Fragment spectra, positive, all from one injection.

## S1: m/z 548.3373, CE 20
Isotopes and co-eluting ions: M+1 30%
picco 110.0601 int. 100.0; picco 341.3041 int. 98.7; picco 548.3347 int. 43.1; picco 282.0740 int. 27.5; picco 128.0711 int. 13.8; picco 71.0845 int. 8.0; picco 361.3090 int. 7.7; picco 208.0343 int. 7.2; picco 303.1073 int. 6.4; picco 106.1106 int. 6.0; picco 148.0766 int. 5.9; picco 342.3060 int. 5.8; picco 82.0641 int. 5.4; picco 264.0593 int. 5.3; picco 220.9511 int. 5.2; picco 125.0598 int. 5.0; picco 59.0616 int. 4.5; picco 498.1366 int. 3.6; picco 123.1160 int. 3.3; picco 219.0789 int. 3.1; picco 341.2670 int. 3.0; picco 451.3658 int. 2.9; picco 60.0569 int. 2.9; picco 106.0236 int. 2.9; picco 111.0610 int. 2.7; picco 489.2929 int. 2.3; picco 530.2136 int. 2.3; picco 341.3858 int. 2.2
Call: Fragments with one fitting formula: 71.0845 C5H11+. Candidate ion formulas, none certain: C27H51NO8P+ 0.33. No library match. RT = 206 s

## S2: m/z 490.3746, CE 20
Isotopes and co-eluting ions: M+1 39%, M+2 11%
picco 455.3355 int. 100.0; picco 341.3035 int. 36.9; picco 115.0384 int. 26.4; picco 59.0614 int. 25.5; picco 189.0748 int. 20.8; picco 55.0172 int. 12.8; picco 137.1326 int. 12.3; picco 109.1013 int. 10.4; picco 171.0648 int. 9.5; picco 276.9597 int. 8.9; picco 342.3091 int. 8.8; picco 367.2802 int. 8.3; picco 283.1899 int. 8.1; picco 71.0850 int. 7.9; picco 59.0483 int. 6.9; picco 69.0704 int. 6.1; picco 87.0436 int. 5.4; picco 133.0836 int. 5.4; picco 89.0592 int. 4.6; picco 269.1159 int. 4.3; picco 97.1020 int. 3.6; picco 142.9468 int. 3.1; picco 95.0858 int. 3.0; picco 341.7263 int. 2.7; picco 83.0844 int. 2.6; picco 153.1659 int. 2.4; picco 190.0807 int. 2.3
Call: Losses from the precursor: H2O + NH3 to 455.3355. Fragments with one fitting formula: 87.0436 C4H7O2+, 71.0850 C5H11+, 69.0704 C5H9+, 59.0614 C2H7N2+, 59.0483 C3H7O+, 55.0172 C3H3O+. Candidate ion formulas, none certain: C27H48N5O3+ 0.09. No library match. RT = 210 s

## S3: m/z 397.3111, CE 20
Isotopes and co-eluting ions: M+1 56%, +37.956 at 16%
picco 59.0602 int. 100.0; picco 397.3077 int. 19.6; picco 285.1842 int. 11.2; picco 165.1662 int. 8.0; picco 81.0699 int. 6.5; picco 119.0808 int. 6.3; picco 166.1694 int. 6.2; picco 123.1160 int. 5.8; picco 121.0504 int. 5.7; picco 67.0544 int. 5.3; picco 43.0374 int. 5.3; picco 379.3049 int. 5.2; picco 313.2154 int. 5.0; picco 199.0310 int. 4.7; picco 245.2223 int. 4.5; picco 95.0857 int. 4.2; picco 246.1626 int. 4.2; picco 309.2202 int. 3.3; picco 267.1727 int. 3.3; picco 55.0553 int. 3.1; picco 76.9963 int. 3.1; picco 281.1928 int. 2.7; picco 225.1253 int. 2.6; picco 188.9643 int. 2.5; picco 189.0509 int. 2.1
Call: Tentative composition C27H41O2+. This spectrum alone may not be enough to confirm it. Some main peaks are unassigned, so the spectrum may be mixed. RT = 201 s

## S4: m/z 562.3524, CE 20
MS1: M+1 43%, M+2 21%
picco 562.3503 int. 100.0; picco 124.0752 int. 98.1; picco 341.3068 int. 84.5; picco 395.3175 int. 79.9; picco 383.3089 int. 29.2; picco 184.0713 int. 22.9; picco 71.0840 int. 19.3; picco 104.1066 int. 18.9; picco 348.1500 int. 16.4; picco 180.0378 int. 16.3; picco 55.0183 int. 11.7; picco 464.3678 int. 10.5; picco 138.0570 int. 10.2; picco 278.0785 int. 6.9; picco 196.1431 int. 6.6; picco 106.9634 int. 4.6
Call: Fragments with one fitting formula: 104.1066 C5H14NO+, 71.0840 C5H11+, 55.0183 C3H3O+. Possible markers: 104.1066 (choline). Formula: undetermined. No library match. RT = 211 s

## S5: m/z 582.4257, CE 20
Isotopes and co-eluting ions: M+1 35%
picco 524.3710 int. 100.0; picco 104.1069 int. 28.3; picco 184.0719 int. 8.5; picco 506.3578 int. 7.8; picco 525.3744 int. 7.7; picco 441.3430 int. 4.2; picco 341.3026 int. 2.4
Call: Fragments with one fitting formula: 104.1069 C5H14NO+. Possible markers: 104.1069 (choline). Candidate ion formulas, none certain: C35H56N3O4+ 0.18. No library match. RT = 208 s

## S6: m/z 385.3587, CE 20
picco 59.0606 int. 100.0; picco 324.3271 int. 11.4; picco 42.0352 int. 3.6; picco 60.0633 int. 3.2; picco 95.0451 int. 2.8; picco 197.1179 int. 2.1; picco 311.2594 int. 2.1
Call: Fragments with one fitting formula: 59.0606 C2H7N2+. Candidate ion formulas, none certain: C26H45N2+ 0.46. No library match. RT = 202 s

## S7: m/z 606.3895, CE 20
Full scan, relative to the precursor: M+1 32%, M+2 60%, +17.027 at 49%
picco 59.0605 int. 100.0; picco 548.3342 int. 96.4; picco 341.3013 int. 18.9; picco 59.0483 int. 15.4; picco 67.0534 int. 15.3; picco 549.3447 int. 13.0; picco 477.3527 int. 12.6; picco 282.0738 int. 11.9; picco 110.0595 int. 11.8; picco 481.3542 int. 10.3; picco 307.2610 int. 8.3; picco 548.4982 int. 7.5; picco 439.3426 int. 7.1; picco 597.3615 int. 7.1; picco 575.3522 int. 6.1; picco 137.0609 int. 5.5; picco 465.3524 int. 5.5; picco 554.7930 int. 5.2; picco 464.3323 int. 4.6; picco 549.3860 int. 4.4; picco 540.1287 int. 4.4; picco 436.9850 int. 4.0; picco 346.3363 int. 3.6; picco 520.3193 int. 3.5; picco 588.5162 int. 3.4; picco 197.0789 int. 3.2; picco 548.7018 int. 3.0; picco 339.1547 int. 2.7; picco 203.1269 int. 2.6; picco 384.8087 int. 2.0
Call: Fragments with one fitting formula: 59.0605 C2H7N2+, 59.0483 C3H7O+. Formula: undetermined. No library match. RT = 207 s

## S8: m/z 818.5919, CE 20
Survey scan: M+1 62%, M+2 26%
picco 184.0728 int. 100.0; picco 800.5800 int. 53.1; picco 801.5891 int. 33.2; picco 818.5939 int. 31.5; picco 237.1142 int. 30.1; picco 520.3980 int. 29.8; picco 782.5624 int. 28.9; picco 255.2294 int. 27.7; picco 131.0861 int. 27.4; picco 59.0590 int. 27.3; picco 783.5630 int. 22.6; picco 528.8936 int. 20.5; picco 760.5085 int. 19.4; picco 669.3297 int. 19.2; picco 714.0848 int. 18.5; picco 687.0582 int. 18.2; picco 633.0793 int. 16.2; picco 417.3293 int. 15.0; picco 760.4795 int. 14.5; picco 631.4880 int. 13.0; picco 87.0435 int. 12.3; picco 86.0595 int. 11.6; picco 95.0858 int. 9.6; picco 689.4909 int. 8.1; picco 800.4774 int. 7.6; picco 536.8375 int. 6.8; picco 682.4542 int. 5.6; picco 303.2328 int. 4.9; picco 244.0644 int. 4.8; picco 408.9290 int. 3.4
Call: Losses from the precursor: H2O to 800.5800. Fragments with one fitting formula: 87.0435 C4H7O2+, 86.0595 C4H8NO+, 59.0590 C2H7N2+. Formula: undetermined. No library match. RT = 205 s

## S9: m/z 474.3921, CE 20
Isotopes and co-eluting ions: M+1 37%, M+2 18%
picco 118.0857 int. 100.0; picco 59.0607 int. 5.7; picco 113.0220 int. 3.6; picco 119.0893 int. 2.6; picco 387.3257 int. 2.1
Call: Tentative composition C30H52NO3+. Estimated probability 0.55. RT = 202 s.
Possible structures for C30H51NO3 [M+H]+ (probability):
  CC(C)C(NC(=O)CCCCCCCCCCCCCCCCCCc1ccccc1)C(=O)O (in silico) (0.16)
  not listed (0.84)
Assigned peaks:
  118.0857 C5H12NO2+

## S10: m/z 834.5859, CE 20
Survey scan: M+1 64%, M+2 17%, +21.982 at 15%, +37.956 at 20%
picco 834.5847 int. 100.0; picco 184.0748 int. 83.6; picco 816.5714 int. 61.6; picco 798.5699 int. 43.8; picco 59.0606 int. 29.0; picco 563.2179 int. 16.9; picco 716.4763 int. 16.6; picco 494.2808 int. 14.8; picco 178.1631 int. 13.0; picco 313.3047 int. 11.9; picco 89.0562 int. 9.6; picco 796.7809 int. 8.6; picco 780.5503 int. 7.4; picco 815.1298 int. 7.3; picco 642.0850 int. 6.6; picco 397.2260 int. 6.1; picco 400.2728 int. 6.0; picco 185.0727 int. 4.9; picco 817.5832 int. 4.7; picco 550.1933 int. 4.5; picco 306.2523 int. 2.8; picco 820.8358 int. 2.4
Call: Losses from the precursor: H2O to 816.5714, 2 H2O to 798.5699. Fragments with one fitting formula: 59.0606 C2H7N2+. Formula: undetermined. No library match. RT = 203 s

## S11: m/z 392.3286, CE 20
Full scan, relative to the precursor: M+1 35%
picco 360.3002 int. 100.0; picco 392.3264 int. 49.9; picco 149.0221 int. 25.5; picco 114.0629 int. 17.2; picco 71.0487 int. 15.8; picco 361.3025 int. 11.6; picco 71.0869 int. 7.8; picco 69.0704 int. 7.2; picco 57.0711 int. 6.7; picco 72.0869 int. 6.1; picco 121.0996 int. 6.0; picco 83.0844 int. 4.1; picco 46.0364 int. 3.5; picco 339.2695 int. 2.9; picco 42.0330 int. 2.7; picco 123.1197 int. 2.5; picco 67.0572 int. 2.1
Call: Losses from the precursor: CH4O to 360.3002. Fragments with one fitting formula: 71.0869 C5H11+, 69.0704 C5H9+, 57.0711 C4H9+. Candidate ion formulas, none certain: C23H42N3O2+ 0.33; C21H47NO3P+ 0.10. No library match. RT = 208 s

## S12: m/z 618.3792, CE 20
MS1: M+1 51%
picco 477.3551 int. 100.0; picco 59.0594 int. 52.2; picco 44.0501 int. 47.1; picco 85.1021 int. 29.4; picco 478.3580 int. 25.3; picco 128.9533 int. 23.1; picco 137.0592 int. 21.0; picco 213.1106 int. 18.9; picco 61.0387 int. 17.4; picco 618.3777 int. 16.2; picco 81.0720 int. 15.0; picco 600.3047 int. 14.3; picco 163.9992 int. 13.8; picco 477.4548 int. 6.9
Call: Losses from the precursor: C2H8NO4P to 477.3551. Fragments with one fitting formula: 85.1021 C6H13+, 59.0594 C2H7N2+, 44.0501 C2H6N+. Formula: undetermined. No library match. RT = 209 s

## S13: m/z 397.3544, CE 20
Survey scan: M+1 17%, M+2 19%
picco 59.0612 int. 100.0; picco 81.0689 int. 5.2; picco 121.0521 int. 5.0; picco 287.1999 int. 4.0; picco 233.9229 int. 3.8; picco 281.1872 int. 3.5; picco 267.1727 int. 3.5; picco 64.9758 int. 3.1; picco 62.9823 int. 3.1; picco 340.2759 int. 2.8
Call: Fragments with one fitting formula: 59.0612 C2H7N2+. Candidate ion formulas, none certain: C22H45N4O2+ 0.20; C27H45N2+ 0.14. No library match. RT = 204 s

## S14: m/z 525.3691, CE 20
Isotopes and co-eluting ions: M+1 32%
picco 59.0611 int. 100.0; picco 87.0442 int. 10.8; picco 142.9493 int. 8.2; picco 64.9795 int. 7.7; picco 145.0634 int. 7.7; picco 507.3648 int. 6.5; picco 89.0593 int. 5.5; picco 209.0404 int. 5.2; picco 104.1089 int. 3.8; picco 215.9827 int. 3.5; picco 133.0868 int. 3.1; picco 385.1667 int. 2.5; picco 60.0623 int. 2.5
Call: Fragments with one fitting formula: 89.0593 C4H9O2+, 87.0442 C4H7O2+, 59.0611 C2H7N2+. Formula: undetermined. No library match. RT = 201 s

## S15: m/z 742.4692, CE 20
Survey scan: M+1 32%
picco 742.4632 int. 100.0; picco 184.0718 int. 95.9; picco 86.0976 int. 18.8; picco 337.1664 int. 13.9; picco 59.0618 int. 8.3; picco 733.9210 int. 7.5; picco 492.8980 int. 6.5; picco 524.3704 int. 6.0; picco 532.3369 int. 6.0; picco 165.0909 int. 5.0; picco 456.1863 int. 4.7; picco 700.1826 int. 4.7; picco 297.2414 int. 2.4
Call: Fragments with one fitting formula: 86.0976 C5H12N+, 59.0618 C2H7N2+. Formula: undetermined. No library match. RT = 207 s

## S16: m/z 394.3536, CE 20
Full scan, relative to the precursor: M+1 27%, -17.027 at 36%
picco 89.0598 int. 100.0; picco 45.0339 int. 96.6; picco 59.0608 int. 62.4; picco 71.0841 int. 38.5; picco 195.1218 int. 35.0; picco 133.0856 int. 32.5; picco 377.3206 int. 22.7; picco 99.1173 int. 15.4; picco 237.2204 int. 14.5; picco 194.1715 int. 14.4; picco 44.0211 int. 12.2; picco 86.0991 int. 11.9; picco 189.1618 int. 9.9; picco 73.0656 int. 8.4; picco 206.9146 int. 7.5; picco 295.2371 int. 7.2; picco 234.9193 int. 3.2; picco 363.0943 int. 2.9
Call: Likely formula C21H44O5 ([M+NH4]+, ion C21H48NO5+). Class: Organooxygen compounds. This scan alone may not settle the call. Estimated probability 0.91. RT = 211 s.
Possible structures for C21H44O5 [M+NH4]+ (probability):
  2-[2-[2-(2-tridecoxyethoxy)ethoxy]ethoxy]ethanol, CCCCCCCCCCCCCOCCOCCOCCOCCO (0.12)
  2-[2-[2-(2-tridecan-7-yloxyethoxy)ethoxy]ethoxy]ethanol, CCCCCCC(CCCCCC)OCCOCCOCCOCCO (0.06)
  CCCCCCCCCCCC(C)OCCOCCOCCOCCO (in silico) (0.04)
  not listed (0.78)
Assigned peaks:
  45.0339 C2H5O+
  71.0841 C5H11+
  73.0656 C4H9O+
  99.1173 C7H15+
  189.1618 C14H21+
  195.1218 C8H19O5+

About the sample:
Species named by the depositors: Mesocricetus auratus
Instrument: Agilent 6545 QTOF
Study design: Untargeted lipidomics of Syrian hamster brain across hibernation stages: torpor, arousal and euthermic control. The study uses iterative MS/MS to annotate brain lipids and re-identify a methylated lysophosphatidic acid that increases in torpor.
Sample metadata: material: Brain; chromatography: Reversed phase; Agilent InfinityLab Poroshell 120 EC-C18 (100 x 3mm,2.7um)
Data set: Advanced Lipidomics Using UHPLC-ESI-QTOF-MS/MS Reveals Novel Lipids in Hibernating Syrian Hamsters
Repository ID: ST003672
